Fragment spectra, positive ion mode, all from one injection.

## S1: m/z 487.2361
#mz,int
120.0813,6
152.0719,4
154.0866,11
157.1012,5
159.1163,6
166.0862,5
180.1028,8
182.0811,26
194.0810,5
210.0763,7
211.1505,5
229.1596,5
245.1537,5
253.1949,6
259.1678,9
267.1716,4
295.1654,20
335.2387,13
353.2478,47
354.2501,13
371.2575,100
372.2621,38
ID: Ion formula probably C24H39O8S+. Elutes at 4.6 min.
Chance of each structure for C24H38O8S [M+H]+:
- 34% CC(CCC(=O)O)C1CCC2C3C(OS(=O)(=O)O)CC4CC(=O)CCC4(C)C3CC(O)C12C
- 3% CC(CCC(=O)O)C1CCC2C3C(O)C=C4CC(OS(=O)(=O)O)CCC4(C)C3CC(O)C12C (in silico)
- 63% other
Fragment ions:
- 157.1012: C12H13+
- 159.1163: C12H15+
- 245.1537: C16H21O2+
- 253.1949: C19H25+
- 259.1678: C17H23O2+
- 267.1716: C19H23O+
- 335.2387: C21H35OS+
- 353.2478: C21H37O2S+
- 371.2575: C21H39O3S+

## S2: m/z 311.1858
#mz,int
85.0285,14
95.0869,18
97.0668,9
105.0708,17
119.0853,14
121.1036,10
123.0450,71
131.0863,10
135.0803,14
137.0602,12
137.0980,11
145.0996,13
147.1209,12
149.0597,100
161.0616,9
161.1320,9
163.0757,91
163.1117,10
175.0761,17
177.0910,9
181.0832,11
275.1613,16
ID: Ion formula probably C17H27O5+. Elutes at 4.6 min.
Fragment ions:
- 85.0285: C4H5O2+
- 95.0869: C7H11+
- 105.0708: C8H9+
- 119.0853: C9H11+
- 123.0450: C7H7O2+
- 131.0863: C10H11+
- 135.0803: C9H11O+
- 137.0602: C8H9O2+
- 137.0980: C9H13O+
- 145.0996: C11H13+
- 149.0597: C9H9O2+
- 161.1320: C12H17+
- 163.0757: C10H11O2+
- 163.1117: C11H15O+
- 177.0910: C11H13O2+
- 275.1613: C17H23O3+ (2 H2O lost)

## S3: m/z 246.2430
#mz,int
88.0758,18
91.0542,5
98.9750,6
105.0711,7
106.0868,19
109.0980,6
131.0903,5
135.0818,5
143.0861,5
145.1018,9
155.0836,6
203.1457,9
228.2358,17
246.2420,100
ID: Composition C14H32NO2+; not identified further. Elutes at 4.7 min.

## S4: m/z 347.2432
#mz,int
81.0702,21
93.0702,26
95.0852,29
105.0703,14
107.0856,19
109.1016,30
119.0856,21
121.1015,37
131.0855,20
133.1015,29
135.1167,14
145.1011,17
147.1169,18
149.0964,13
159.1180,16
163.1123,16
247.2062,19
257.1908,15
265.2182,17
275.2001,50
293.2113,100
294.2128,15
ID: C18H35O6+; most likely C18H34O6 as [M+H]+. No structure assigned. Elutes at 4.7 min.
Chance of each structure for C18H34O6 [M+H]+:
- 30% Phloionic acid, O=C(O)CCCCCCCC(O)C(O)CCCCCCCC(=O)O
- 70% other
Fragment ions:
- 81.0702: C6H9+
- 93.0702: C7H9+
- 95.0852: C7H11+
- 105.0703: C8H9+
- 107.0856: C8H11+
- 109.1016: C8H13+
- 119.0856: C9H11+
- 121.1015: C9H13+
- 131.0855: C10H11+
- 133.1015: C10H13+
- 135.1167: C10H15+
- 145.1011: C11H13+
- 147.1169: C11H15+
- 149.0964: C10H13O+
- 159.1180: C12H15+
- 163.1123: C11H15O+
- 247.2062: C17H27O+
- 257.1908: C18H25O+ (H10O5 lost)
- 265.2182: C17H29O2+ (CH6O4 lost)
- 275.2001: C18H27O2+ (H8O4 lost)
- 293.2113: C18H29O3+ (3 H2O lost)

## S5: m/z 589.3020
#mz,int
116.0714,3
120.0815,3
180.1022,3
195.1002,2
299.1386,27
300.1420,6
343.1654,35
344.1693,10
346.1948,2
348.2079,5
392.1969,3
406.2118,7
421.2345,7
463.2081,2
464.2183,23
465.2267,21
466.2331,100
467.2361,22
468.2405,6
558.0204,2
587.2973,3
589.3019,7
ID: C33H41N4O6+; most likely C33H40N4O6 as [M+H]+. No structure assigned. Class: Tetrapyrroles and derivatives. Elutes at 4.8 min.
Chance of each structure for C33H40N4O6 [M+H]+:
- 13% CC=C1C(=CC2=NC(=Cc3[nH]c(CC4NC(=O)C(CC)=C4C)c(C)c3CCC(=O)O)C(CCC(=O)O)=C2C)NC(=O)C1C (in silico)
- 87% other
Fragment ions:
- 299.1386: C17H19N2O3+
- 348.2079: C22H26N3O+
- 465.2267: C28H33O6+

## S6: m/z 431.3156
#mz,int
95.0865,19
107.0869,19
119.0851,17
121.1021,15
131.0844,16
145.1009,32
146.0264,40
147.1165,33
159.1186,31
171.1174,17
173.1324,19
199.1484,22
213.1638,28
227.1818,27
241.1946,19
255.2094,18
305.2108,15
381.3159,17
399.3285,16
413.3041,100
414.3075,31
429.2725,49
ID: C27H43O4+; most likely C27H46O6 as [M+H-2H2O]+. No structure assigned. Class: Steroids and steroid derivatives. Elutes at 4.8 min.
Fragment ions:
- 95.0865: C7H11+
- 107.0869: C8H11+
- 119.0851: C9H11+
- 121.1021: C9H13+
- 131.0844: C10H11+
- 145.1009: C11H13+
- 147.1165: C11H15+
- 159.1186: C12H15+
- 171.1174: C13H15+
- 173.1324: C13H17+
- 199.1484: C15H19+
- 213.1638: C16H21+
- 227.1818: C17H23+
- 241.1946: C18H25+
- 255.2094: C19H27+
- 305.2108: C19H29O3+
- 413.3041: C27H41O3+ (H2O lost)

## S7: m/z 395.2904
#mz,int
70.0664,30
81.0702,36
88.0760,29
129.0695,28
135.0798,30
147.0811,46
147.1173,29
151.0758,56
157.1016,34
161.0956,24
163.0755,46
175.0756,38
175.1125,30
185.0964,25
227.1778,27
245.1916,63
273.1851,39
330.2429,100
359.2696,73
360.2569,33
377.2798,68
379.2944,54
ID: C22H39N2O4+; most likely C22H38N2O4 as [M+H]+. No structure assigned. A better scan would help confirm this. Elutes at 4.9 min.
Fragment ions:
- 70.0664: C4H8N+
- 81.0702: C6H9+
- 88.0760: C4H10NO+
- 129.0695: C10H9+
- 135.0798: C9H11O+
- 147.0811: C10H11O+
- 147.1173: C11H15+
- 151.0758: C9H11O2+
- 157.1016: C12H13+
- 161.0956: C11H13O+
- 163.0755: C10H11O2+
- 175.0756: C11H11O2+
- 175.1125: C12H15O+
- 185.0964: C13H13O+
- 227.1778: C12H23N2O2+
- 245.1916: C17H25O+
- 330.2429: C21H32NO2+ (CH7NO2 lost)
- 359.2696: C22H35N2O2+ (2 H2O lost)
- 360.2569: C22H34NO3+ (H2O + NH3 lost)
- 377.2798: C22H37N2O3+ (H2O lost)

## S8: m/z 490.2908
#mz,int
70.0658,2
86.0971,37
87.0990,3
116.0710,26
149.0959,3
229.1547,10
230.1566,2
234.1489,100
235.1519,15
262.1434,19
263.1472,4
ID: Low-mass fragments fit 116.0710 C5H10NO2+, 86.0971 C5H12N+. Formula: undetermined. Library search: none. Elutes at 4.9 min.

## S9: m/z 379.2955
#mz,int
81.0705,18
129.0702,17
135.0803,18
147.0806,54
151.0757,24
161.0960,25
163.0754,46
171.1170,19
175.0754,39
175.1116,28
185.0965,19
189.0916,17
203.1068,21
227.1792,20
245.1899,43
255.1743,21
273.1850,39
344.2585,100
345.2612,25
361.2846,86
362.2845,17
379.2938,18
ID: Ion formula probably C22H39N2O3+. Elutes at 5.0 min.
Fragment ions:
- 81.0705: C6H9+
- 129.0702: C10H9+
- 135.0803: C9H11O+
- 147.0806: C10H11O+
- 151.0757: C9H11O2+
- 161.0960: C11H13O+
- 163.0754: C10H11O2+
- 171.1170: C13H15+
- 175.0754: C11H11O2+
- 175.1116: C12H15O+
- 185.0965: C13H13O+
- 189.0916: C12H13O2+
- 203.1068: C13H15O2+
- 245.1899: C17H25O+
- 344.2585: C22H34NO2+ (H2O + NH3 lost)
- 361.2846: C22H37N2O2+ (H2O lost)
- 379.2938: precursor

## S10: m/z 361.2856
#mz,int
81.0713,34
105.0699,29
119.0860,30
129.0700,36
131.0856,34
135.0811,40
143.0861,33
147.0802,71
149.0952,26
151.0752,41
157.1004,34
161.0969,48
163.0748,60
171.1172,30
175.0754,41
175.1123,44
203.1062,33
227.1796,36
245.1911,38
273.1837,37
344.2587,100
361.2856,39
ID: Ion formula probably C22H37N2O2+. Elutes at 5.0 min.
Fragment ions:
- 81.0713: C6H9+
- 105.0699: C8H9+
- 119.0860: C9H11+
- 129.0700: C10H9+
- 131.0856: C10H11+
- 135.0811: C9H11O+
- 143.0861: C11H11+
- 147.0802: C10H11O+
- 149.0952: C10H13O+
- 151.0752: C9H11O2+
- 157.1004: C12H13+
- 161.0969: C11H13O+
- 163.0748: C10H11O2+
- 171.1172: C13H15+
- 175.0754: C11H11O2+
- 175.1123: C12H15O+
- 203.1062: C13H15O2+
- 227.1796: C17H23+
- 245.1911: C17H25O+
- 273.1837: C18H25O2+ (C4H12N2 lost)
- 344.2587: C22H34NO2+ (NH3 lost)
- 361.2856: precursor

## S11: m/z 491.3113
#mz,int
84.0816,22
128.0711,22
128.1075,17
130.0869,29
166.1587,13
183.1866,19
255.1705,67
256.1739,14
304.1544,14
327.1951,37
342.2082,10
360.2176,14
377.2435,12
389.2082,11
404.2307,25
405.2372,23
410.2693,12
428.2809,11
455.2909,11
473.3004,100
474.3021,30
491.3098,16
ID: Ion formula probably C27H43N2O6+. A better scan would help confirm this. Elutes at 5.0 min.
Fragment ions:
- 84.0816: C5H10N+
- 128.0711: C6H10NO2+
- 128.1075: C7H14NO+
- 130.0869: C6H12NO2+
- 166.1587: C11H20N+
- 183.1866: C11H23N2+
- 255.1705: C13H23N2O3+
- 304.1544: C17H22NO4+
- 342.2082: C21H28NO3+
- 360.2176: C21H30NO4+
- 389.2082: C21H29N2O5+
- 405.2372: C22H33N2O5+ (C5H10O lost)
- 410.2693: C26H36NO3+ (CH7NO3 lost)
- 428.2809: C26H38NO4+ (CH5NO2 lost)
- 455.2909: C27H39N2O4+ (2 H2O lost)
- 473.3004: C27H41N2O5+ (H2O lost)
- 491.3098: precursor

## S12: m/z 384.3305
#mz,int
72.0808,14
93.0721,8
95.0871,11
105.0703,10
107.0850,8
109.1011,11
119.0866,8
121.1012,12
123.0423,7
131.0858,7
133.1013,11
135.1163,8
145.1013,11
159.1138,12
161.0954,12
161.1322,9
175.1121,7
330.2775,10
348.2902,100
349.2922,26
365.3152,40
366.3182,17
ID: Ion formula probably C22H43N2O3+. What was isolated is the M+1 isotope of that ion. Elutes at 5.0 min.

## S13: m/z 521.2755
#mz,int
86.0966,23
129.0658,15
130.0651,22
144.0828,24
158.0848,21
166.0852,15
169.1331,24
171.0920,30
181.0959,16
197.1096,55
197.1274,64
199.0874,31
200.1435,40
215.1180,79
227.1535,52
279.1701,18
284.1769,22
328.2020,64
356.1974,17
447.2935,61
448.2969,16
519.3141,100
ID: Low-mass fragments fit 86.0966 C5H12N+. Formula: undetermined. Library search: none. Elutes at 5.0 min.

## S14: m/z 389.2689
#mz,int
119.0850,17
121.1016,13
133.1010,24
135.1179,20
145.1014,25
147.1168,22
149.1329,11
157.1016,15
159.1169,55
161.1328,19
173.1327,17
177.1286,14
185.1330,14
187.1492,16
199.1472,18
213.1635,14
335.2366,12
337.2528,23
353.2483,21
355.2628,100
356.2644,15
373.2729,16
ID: Composition C24H37O4+; not identified further. Elutes at 5.1 min.
Fragment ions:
- 119.0850: C9H11+
- 121.1016: C9H13+
- 133.1010: C10H13+
- 135.1179: C10H15+
- 145.1014: C11H13+
- 147.1168: C11H15+
- 149.1329: C11H17+
- 157.1016: C12H13+
- 159.1169: C12H15+
- 161.1328: C12H17+
- 173.1327: C13H17+
- 177.1286: C12H17O+
- 185.1330: C14H17+
- 187.1492: C14H19+
- 199.1472: C15H19+
- 213.1635: C16H21+
- 335.2366: C24H31O+ (3 H2O lost)
- 353.2483: C24H33O2+ (2 H2O lost)

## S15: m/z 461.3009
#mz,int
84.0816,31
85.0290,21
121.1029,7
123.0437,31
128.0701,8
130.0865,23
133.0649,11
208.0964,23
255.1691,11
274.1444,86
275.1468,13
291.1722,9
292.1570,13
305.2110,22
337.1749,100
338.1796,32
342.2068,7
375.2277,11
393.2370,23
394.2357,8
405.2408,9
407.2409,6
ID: C26H41N2O5+; most likely C26H40N2O5 as [M+H]+. No structure assigned. Elutes at 5.1 min.
Fragment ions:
- 84.0816: C5H10N+
- 85.0290: C4H5O2+
- 121.1029: C9H13+
- 123.0437: C7H7O2+
- 128.0701: C6H10NO2+
- 130.0865: C6H12NO2+
- 133.0649: C9H9O+
- 208.0964: C11H14NO3+
- 255.1691: C13H23N2O3+
- 274.1444: C16H20NO3+
- 291.1722: C16H23N2O3+
- 292.1570: C16H22NO4+
- 305.2110: C19H29O3+
- 337.1749: C17H25N2O5+
- 342.2068: C21H28NO3+
- 393.2370: C21H33N2O5+ (C5H8 lost)
- 394.2357: C25H32NO3+ (CH9NO2 lost)
- 405.2408: C22H33N2O5+ (C4H8 lost)

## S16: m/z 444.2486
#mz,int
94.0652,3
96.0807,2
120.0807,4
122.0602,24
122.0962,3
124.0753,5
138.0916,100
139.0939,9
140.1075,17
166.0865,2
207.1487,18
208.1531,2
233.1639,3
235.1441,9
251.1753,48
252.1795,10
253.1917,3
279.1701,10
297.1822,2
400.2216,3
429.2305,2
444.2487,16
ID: Formula candidates: C22H39NO6P+ (95% of fragment height); C24H34N3O5+ (95% of fragment height). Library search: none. Elutes at 5.1 min.

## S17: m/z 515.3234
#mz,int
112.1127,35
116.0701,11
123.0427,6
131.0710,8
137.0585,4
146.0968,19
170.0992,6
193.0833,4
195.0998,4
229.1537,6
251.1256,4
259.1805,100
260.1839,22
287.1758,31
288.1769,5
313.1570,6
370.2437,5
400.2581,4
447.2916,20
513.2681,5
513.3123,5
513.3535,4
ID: C28H43N4O5+; most likely C28H42N4O5 as [M+H]+. No structure assigned. Class: Carboxylic acids and derivatives. Elutes at 5.1 min.
Fragment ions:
- 112.1127: C7H14N+
- 116.0701: C5H10NO2+
- 131.0710: C6H11O3+
- 146.0968: C10H12N+
- 229.1537: C11H21N2O3+
- 251.1256: C14H19O4+
- 259.1805: C16H23N2O+
- 287.1758: C17H23N2O2+
- 313.1570: C18H21N2O3+
- 447.2916: C24H39N4O4+ (C4H4O lost)

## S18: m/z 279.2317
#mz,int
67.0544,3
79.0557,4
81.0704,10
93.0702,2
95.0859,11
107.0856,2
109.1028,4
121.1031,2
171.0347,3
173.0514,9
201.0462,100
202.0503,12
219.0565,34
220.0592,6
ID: Composition C18H31O2+; not identified further. Much of the strong signal is not assigned to this ion. Elutes at 5.1 min.

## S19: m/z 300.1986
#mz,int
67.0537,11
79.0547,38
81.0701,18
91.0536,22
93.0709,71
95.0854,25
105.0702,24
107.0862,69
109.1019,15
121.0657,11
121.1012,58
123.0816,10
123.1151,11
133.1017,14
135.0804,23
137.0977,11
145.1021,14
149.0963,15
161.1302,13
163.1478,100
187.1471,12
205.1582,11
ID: Ion formula probably C16H30NO2S+. Elutes at 5.2 min.
Fragment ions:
- 67.0537: C5H7+
- 79.0547: C6H7+
- 81.0701: C6H9+
- 91.0536: C7H7+
- 93.0709: C7H9+
- 95.0854: C7H11+
- 105.0702: C8H9+
- 107.0862: C8H11+
- 109.1019: C8H13+
- 121.0657: C8H9O+
- 121.1012: C9H13+
- 123.0816: C8H11O+
- 123.1151: C9H15+
- 133.1017: C10H13+
- 135.0804: C9H11O+
- 137.0977: C9H13O+
- 145.1021: C11H13+
- 149.0963: C10H13O+
- 163.1478: C12H19+
- 187.1471: C14H19+
- 205.1582: C14H21O+ (C2H9NOS lost)

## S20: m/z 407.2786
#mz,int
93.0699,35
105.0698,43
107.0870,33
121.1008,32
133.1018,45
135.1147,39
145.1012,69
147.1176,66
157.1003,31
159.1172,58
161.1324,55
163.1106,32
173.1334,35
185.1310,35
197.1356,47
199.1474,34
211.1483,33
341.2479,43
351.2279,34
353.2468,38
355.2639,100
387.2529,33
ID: Composition C24H39O5+; not identified further. Class: Steroids and steroid derivatives. Elutes at 5.2 min.
Fragment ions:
- 93.0699: C7H9+
- 105.0698: C8H9+
- 107.0870: C8H11+
- 121.1008: C9H13+
- 133.1018: C10H13+
- 145.1012: C11H13+
- 147.1176: C11H15+
- 157.1003: C12H13+
- 159.1172: C12H15+
- 161.1324: C12H17+
- 163.1106: C11H15O+
- 173.1334: C13H17+
- 185.1310: C14H17+
- 199.1474: C15H19+
- 211.1483: C16H19+
- 341.2479: C23H33O2+ (CH6O3 lost)
- 353.2468: C24H33O2+ (3 H2O lost)

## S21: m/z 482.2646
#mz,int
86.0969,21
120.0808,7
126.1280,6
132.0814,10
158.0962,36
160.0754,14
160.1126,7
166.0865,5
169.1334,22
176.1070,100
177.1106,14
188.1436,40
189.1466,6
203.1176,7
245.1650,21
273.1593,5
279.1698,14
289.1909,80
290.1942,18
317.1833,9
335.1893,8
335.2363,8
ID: Low-mass fragments fit 126.1280 C8H16N+, 86.0969 C5H12N+. Formula: undetermined. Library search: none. Elutes at 5.2 min.

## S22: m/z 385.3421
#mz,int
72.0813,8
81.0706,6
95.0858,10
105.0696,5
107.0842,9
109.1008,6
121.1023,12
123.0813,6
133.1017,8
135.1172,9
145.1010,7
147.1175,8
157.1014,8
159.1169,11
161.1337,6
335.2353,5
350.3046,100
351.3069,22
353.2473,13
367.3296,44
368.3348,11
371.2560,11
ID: Ion formula probably C22H45N2O3+. Elutes at 5.3 min.
Fragment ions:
- 72.0813: C4H10N+
- 81.0706: C6H9+
- 95.0858: C7H11+
- 105.0696: C8H9+
- 107.0842: C8H11+
- 109.1008: C8H13+
- 121.1023: C9H13+
- 123.0813: C8H11O+
- 133.1017: C10H13+
- 135.1172: C10H15+
- 145.1010: C11H13+
- 147.1175: C11H15+
- 157.1014: C12H13+
- 159.1169: C12H15+
- 161.1337: C12H17+
- 350.3046: C22H40NO2+ (H2O + NH3 lost)
- 367.3296: C22H43N2O2+ (H2O lost)

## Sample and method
Sample origin: Mus musculus
Mass spectrometer: maXis
Preparation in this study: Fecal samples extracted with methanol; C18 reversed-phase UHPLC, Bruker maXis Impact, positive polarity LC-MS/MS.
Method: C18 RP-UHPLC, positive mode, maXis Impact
Extract: methanol
Material: feces
Title: SEED Mouse Fecal
